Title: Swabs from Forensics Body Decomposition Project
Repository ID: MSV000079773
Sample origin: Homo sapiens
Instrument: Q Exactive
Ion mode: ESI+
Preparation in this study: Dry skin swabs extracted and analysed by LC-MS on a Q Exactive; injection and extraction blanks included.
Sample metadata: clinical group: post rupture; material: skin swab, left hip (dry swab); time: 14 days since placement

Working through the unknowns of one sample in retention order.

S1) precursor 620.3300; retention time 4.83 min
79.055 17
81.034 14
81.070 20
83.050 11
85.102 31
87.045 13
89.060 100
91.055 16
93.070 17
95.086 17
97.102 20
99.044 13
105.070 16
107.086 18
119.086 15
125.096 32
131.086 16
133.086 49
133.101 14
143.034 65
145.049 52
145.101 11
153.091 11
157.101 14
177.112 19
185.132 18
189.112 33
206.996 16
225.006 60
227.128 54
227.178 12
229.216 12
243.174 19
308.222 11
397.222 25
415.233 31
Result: By mass alone: 157.101 C12H13+, 145.101 C11H13+, 131.086 C10H11+, 119.086 C9H11+, 107.086 C8H11+, 105.070 C8H9+, 99.044 C5H7O2+, 97.102 C7H13+, 95.086 C7H11+, 93.070 C7H9+, 91.055 C7H7+, 89.060 C4H9O2+, 87.045 C4H7O2+, 85.102 C6H13+, 83.050 C5H7O+, 81.070 C6H9+, 81.034 C5H5O+, 79.055 C6H7+. Formula: undetermined. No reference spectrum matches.

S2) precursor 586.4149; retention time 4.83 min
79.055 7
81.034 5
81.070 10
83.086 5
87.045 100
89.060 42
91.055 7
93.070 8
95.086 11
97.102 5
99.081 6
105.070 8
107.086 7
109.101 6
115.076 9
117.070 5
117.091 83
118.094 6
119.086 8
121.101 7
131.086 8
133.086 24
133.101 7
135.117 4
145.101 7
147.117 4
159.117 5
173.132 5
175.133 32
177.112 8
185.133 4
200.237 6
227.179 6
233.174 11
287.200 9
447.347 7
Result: Best ion formula, uncertain: C28H60NO11+.
Peaks:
  287.200 C19H27O2+
  233.174 C12H25O4+
  227.179 C17H23+
  200.237 C13H30N+
  185.133 C14H17+
  177.112 C8H17O4+
  175.133 C9H19O3+
  173.132 C13H17+
  159.117 C12H15+
  147.117 C11H15+
  145.101 C11H13+
  135.117 C10H15+
  131.086 C10H11+
  121.101 C9H13+
  119.086 C9H11+
  117.091 C6H13O2+
  117.070 C9H9+
  115.076 C6H11O2+
  109.101 C8H13+
  107.086 C8H11+
  105.070 C8H9+
  99.081 C6H11O+
  97.102 C7H13+
  95.086 C7H11+
  93.070 C7H9+
  91.055 C7H7+
  89.060 C4H9O2+
  87.045 C4H7O2+
  83.086 C6H11+
  81.070 C6H9+
  81.034 C5H5O+
  79.055 C6H7+

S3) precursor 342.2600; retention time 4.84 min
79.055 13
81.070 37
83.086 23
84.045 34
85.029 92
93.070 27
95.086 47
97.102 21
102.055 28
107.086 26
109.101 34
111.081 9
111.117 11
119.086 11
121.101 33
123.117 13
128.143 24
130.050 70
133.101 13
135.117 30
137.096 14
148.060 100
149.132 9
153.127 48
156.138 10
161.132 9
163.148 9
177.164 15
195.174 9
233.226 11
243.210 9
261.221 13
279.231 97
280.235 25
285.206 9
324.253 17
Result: By mass alone: 135.117 C10H15+, 130.050 C5H8NO3+, 128.143 C8H18N+, 123.117 C9H15+, 121.101 C9H13+, 119.086 C9H11+, 111.117 C8H15+, 109.101 C8H13+, 107.086 C8H11+, 102.055 C4H8NO2+, 97.102 C7H13+, 95.086 C7H11+, 93.070 C7H9+, 85.029 C4H5O2+, 84.045 C4H6NO+, 83.086 C6H11+, 81.070 C6H9+, 79.055 C6H7+. Formula: undetermined. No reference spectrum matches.

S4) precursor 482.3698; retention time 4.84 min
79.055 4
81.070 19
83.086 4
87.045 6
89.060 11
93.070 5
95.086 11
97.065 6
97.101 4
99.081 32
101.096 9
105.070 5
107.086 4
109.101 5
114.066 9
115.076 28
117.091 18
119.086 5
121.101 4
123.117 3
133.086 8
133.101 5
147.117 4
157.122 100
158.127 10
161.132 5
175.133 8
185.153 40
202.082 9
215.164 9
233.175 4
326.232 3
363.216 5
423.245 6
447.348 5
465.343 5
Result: Likely formula C24H48O8 ([M+NH4]+, ion C24H52NO8+). This scan alone may not settle the call.
Peaks:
  465.343 C24H49O8+ (loss of NH3)
  233.175 C12H25O4+
  215.164 C12H23O3+
  185.153 C11H21O2+
  175.133 C9H19O3+
  161.132 C12H17+
  157.122 C9H17O2+
  147.117 C11H15+
  121.101 C9H13+
  119.086 C9H11+
  117.091 C6H13O2+
  115.076 C6H11O2+
  109.101 C8H13+
  107.086 C8H11+
  105.070 C8H9+
  101.096 C6H13O+
  99.081 C6H11O+
  97.065 C6H9O+
  95.086 C7H11+
  93.070 C7H9+
  89.060 C4H9O2+
  87.045 C4H7O2+
  83.086 C6H11+
  81.070 C6H9+

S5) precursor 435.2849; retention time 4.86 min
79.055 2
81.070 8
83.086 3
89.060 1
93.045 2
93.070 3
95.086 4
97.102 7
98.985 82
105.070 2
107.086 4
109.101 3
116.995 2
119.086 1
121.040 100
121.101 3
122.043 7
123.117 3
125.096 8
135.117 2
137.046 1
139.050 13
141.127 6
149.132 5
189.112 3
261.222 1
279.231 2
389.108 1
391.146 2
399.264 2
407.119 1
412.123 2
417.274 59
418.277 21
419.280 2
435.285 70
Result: Mass differences fit H2O to 417.274. By mass alone: 149.132 C11H17+, 139.050 C6H7N2O2+, 97.102 C7H13+, 81.070 C6H9+. Formula: undetermined. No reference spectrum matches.

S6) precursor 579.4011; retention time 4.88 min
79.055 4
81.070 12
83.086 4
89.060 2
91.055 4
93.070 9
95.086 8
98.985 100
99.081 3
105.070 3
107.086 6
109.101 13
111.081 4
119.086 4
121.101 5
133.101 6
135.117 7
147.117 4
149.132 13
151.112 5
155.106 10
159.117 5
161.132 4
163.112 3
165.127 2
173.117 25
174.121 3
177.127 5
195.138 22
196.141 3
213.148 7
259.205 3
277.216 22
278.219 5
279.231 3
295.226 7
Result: By mass alone: 159.117 C12H15+, 149.132 C11H17+, 135.117 C10H15+, 121.101 C9H13+, 109.101 C8H13+, 107.086 C8H11+, 95.086 C7H11+, 93.070 C7H9+, 81.070 C6H9+. Ranked ion formulas (unconfirmed): C30H60O8P+ (score 0.41, explains 97%). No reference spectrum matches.

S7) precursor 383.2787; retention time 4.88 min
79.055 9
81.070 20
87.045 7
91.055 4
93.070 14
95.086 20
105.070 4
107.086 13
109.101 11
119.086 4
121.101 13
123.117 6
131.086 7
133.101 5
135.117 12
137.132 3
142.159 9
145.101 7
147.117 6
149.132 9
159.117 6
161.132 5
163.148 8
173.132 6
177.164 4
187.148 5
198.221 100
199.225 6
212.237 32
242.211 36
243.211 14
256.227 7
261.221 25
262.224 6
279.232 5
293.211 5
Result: The ion is C22H39O5+.

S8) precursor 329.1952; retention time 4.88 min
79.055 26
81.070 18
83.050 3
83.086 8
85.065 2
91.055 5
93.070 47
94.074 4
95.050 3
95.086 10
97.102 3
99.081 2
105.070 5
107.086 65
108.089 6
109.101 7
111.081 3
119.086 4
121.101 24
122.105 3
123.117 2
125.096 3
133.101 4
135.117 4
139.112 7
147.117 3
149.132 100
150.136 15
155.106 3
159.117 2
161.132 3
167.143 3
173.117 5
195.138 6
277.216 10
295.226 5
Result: Likely formula C17H28O6 ([M+H]+, ion C17H29O6+). Class: Carboxylic acids and derivatives.
Peaks:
  195.138 C12H19O2+
  173.117 C9H17O3+
  149.132 C11H17+
  139.112 C9H15O+
  135.117 C10H15+
  121.101 C9H13+
  109.101 C8H13+
  107.086 C8H11+
  105.070 C8H9+
  95.086 C7H11+
  93.070 C7H9+
  91.055 C7H7+
  83.086 C6H11+
  81.070 C6H9+
  79.055 C6H7+

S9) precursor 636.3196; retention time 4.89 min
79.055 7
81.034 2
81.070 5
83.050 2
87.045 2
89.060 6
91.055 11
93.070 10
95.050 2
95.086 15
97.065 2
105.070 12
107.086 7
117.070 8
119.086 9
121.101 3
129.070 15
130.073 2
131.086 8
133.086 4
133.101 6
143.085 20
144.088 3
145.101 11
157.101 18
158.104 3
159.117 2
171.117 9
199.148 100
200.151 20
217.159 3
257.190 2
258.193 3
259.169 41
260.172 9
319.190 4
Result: By mass alone: 171.117 C13H15+, 157.101 C12H13+, 145.101 C11H13+, 143.085 C11H11+, 131.086 C10H11+, 129.070 C10H9+, 119.086 C9H11+, 117.070 C9H9+, 107.086 C8H11+, 105.070 C8H9+, 95.086 C7H11+, 93.070 C7H9+, 91.055 C7H7+, 89.060 C4H9O2+, 79.055 C6H7+. Formula: undetermined. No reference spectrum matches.

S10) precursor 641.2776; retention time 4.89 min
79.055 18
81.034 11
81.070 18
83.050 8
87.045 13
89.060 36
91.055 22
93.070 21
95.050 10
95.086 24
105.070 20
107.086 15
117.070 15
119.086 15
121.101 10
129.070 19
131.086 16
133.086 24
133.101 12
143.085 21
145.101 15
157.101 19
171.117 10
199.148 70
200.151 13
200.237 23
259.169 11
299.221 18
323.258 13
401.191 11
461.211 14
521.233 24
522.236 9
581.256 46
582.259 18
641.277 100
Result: Mass differences fit C2H4O2 to 581.256. By mass alone: 171.117 C13H15+, 157.101 C12H13+, 145.101 C11H13+, 143.085 C11H11+, 131.086 C10H11+, 129.070 C10H9+, 121.101 C9H13+, 119.086 C9H11+, 117.070 C9H9+, 107.086 C8H11+, 105.070 C8H9+, 95.086 C7H11+, 95.050 C6H7O+, 93.070 C7H9+, 91.055 C7H7+, 89.060 C4H9O2+, 87.045 C4H7O2+, 83.050 C5H7O+, 81.070 C6H9+, 81.034 C5H5O+, 79.055 C6H7+. Formula: undetermined. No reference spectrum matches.

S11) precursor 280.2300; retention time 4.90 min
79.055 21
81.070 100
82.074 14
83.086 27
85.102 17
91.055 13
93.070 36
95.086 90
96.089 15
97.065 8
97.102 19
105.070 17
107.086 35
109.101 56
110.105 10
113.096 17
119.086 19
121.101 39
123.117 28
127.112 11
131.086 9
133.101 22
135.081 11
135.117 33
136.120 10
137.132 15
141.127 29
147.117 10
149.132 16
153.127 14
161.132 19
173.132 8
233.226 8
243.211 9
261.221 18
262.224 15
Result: By mass alone: 79.055 C6H7+. Formula: undetermined. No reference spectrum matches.

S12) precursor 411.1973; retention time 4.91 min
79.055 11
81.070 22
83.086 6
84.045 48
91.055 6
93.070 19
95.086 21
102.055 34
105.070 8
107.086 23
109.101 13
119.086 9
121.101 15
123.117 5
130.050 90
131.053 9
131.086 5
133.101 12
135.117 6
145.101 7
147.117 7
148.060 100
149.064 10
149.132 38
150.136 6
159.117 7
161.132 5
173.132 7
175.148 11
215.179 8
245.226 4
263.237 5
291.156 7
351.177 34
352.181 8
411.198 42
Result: Best ion formula, uncertain: C19H32NaO8+. This scan alone may not settle the call. Much of the strong signal is not assigned to this ion.

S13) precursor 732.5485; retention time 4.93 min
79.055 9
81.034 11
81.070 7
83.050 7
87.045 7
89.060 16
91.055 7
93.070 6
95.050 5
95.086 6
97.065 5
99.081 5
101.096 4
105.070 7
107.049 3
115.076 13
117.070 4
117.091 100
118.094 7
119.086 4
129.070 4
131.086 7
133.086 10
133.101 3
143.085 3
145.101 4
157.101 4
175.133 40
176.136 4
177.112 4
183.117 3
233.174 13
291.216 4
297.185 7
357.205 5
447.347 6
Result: [M+NH4]+ of C36H74O13; best candidate, uncertain: PPG (12), CC(O)COC(C)COC(C)COC(C)COC(C)COC(C)COC(C)COC(C)COC(C)COC(C)COC(C)COC(C)CO. Class: Organooxygen compounds.
Peaks:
  357.205 C22H29O4+
  297.185 C20H25O2+
  233.174 C12H25O4+
  177.112 C8H17O4+
  175.133 C9H19O3+
  145.101 C11H13+
  131.086 C10H11+
  119.086 C9H11+
  117.091 C6H13O2+
  117.070 C9H9+
  115.076 C6H11O2+
  105.070 C8H9+
  99.081 C6H11O+
  97.065 C6H9O+
  95.086 C7H11+
  95.050 C6H7O+
  93.070 C7H9+
  91.055 C7H7+
  89.060 C4H9O2+
  87.045 C4H7O2+
  83.050 C5H7O+
  81.070 C6H9+
  81.034 C5H5O+
  79.055 C6H7+
Possible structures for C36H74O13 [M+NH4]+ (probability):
  PPG (12), CC(O)COC(C)COC(C)COC(C)COC(C)COC(C)COC(C)COC(C)COC(C)COC(C)COC(C)COC(C)CO 66%
  OCCCOCCCOCCCOCCCOCCCOCCCOCCCOCCCOCCCOCCCOCCCOCCCO 5%
  none of these 29%

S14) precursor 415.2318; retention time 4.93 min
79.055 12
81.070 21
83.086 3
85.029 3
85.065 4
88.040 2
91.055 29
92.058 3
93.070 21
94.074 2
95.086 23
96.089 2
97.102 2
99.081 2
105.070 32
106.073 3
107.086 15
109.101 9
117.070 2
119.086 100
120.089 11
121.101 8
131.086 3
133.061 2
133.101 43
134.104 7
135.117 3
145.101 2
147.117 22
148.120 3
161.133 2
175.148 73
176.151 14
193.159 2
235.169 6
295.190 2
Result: Likely formula C21H34O8 ([M+H]+, ion C21H35O8+).
Peaks:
  235.169 C15H23O2+
  175.148 C13H19+
  147.117 C11H15+
  121.101 C9H13+
  119.086 C9H11+
  109.101 C8H13+
  107.086 C8H11+
  105.070 C8H9+
  95.086 C7H11+
  93.070 C7H9+
  91.055 C7H7+
  81.070 C6H9+
  79.055 C6H7+
Possible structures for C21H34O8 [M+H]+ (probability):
  CC(=O)OC(C)C=CC1=C(C)CC(OC2OC(CO)C(O)C(O)C2O)CC1(C)C (in silico) 11%
  none of these 89%

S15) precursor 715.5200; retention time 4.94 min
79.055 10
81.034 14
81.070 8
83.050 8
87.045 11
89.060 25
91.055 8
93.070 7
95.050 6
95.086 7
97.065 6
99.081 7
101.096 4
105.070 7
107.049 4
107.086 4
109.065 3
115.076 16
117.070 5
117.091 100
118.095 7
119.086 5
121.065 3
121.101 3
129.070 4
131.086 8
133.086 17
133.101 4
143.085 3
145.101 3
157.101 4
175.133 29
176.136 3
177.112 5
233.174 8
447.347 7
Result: [M+H]+ of C36H74O13; best candidate, uncertain: PPG (12), CC(O)COC(C)COC(C)COC(C)COC(C)COC(C)COC(C)COC(C)COC(C)COC(C)COC(C)COC(C)CO. Class: Organooxygen compounds. This scan alone may not settle the call.
Peaks:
  233.174 C12H25O4+
  177.112 C8H17O4+
  175.133 C9H19O3+
  131.086 C10H11+
  119.086 C9H11+
  117.091 C6H13O2+
  117.070 C9H9+
  115.076 C6H11O2+
  107.086 C8H11+
  107.049 C7H7O+
  105.070 C8H9+
  101.096 C6H13O+
  99.081 C6H11O+
  97.065 C6H9O+
  95.086 C7H11+
  95.050 C6H7O+
  93.070 C7H9+
  91.055 C7H7+
  89.060 C4H9O2+
  87.045 C4H7O2+
  83.050 C5H7O+
  81.070 C6H9+
  81.034 C5H5O+
  79.055 C6H7+
Possible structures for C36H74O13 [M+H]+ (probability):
  PPG (12), CC(O)COC(C)COC(C)COC(C)COC(C)COC(C)COC(C)COC(C)COC(C)COC(C)COC(C)COC(C)CO 63%
  none of these 37%

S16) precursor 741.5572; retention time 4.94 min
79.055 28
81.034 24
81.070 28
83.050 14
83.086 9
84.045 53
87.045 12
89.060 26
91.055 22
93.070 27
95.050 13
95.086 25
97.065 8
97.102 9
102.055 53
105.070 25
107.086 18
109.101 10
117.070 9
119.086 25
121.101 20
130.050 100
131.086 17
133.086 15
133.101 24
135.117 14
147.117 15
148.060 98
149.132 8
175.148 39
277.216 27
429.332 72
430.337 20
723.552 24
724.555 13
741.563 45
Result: By mass alone: 149.132 C11H17+, 147.117 C11H15+, 135.117 C10H15+, 131.086 C10H11+, 130.050 C5H8NO3+, 121.101 C9H13+, 119.086 C9H11+, 117.070 C9H9+, 109.101 C8H13+, 107.086 C8H11+, 105.070 C8H9+, 102.055 C4H8NO2+, 97.102 C7H13+, 97.065 C6H9O+, 95.086 C7H11+, 95.050 C6H7O+, 93.070 C7H9+, 91.055 C7H7+, 89.060 C4H9O2+, 87.045 C4H7O2+, 84.045 C4H6NO+, 83.086 C6H11+, 83.050 C5H7O+, 81.070 C6H9+, 81.034 C5H5O+, 79.055 C6H7+. Formula: undetermined. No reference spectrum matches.
